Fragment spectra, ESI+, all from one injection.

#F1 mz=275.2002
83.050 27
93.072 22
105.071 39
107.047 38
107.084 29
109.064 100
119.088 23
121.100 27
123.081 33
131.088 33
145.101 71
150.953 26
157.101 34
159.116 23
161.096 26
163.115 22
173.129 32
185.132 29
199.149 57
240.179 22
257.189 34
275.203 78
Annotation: Formula candidates: C18H27O2+ (64% of fragment height). If C18H27O2+: fragment formulas: 257.189 C18H25O+, 199.149 C15H19+, 185.132 C14H17+, 161.096 C11H13O+, 159.116 C12H15+, 157.101 C12H13+, 145.101 C11H13+, 123.081 C8H11O+, 109.064 C7H9O+, 107.084 C8H11+, 105.071 C8H9+, 83.050 C5H7O+. Precursor loses H2O to 257.189. Retention 299 s.

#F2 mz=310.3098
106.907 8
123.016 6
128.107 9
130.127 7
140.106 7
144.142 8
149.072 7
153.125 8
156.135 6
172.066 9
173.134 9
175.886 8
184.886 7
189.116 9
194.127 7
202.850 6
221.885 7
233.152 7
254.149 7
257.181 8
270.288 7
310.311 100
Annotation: Tentative composition C20H40NO+. Retention 548 s.

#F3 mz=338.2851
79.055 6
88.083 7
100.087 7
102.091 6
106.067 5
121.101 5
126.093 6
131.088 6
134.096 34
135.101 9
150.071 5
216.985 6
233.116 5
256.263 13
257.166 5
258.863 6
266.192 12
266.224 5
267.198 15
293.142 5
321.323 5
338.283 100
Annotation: Fragments with one fitting formula: 134.096 C9H12N+, 121.101 C9H13+, 79.055 C6H7+. Retention 554 s.

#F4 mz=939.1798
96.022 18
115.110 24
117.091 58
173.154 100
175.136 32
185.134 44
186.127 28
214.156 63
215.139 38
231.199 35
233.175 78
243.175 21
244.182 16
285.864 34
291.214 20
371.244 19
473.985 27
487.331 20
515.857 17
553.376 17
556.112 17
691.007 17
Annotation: Fragments with one fitting formula: 173.154 C10H21O2+, 117.091 C6H13O2+. Retention 651 s.

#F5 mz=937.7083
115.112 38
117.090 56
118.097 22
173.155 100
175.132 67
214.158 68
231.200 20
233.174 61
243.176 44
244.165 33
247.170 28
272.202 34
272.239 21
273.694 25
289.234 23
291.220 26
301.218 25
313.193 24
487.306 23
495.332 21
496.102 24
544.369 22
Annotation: Fragments with one fitting formula: 118.097 C4H12N3O+, 115.112 C7H15O+. Retention 658 s.

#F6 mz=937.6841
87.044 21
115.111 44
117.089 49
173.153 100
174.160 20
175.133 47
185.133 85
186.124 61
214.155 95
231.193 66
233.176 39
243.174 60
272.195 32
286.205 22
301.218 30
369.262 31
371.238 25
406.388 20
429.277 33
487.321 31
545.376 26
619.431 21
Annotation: Fragments with one fitting formula: 174.160 C8H20N3O+, 87.044 C4H7O2+. Retention 664 s.

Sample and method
MS platform: maXis
Study design: A mixture of 137 standards at equimolar concentration was serially diluted 1:10 from 10 uM to 100 pM to build a calibration curve. Each sample was injected three times in positive mode, with blanks and solvent washes between runs.
Run type: standard
Method: maXis, positive mode
Material: 137 standards mixture
Dose: 100nM
Data set: 137 Standards maXis No Background Positive
Tags: 137 Standards, Calibration Curve
Accession: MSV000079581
